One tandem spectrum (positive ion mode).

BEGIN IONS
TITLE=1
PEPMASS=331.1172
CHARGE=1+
53.9011 4
73.0296 4
84.9306 5
91.0540 40 C7H7+
98.9842 20
137.0232 5 C7H5O3+
137.0596 45 C8H9O2+
149.0240 11 C8H5O3+
149.0598 18 C9H9O2+
151.0390 100 C8H7O3+
152.0419 6
158.1864 4
161.0605 5 C10H9O2+
169.0491 7 C8H9O4+
223.0602 7 C11H11O5+
225.0903 5 C15H13O2+
253.0863 21 C16H13O3+ (C2H6O3 lost)
307.1773 6
END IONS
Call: Likely formula C18H18O6 ([M+H]+, ion C18H19O6+). Observed at 8.8 min.
Ranked candidates for C18H18O6 [M+H]+: 3-hydroxy-2,3,7-trimethoxy-2-phenylchromen-4-one, COc1ccc2c(c1)OC(OC)(c1ccccc1)C(O)(OC)C2=O (0.15); not listed (0.85)

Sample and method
The study covers: Aspergillaceae sp., Meruliaceae sp.
MS platform: Q Exactive Plus
Preparation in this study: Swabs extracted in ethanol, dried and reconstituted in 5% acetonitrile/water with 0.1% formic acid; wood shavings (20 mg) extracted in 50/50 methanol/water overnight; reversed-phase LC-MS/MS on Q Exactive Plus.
Material: unwetted wood shavings
Extract: 50/50 methanol/water
Data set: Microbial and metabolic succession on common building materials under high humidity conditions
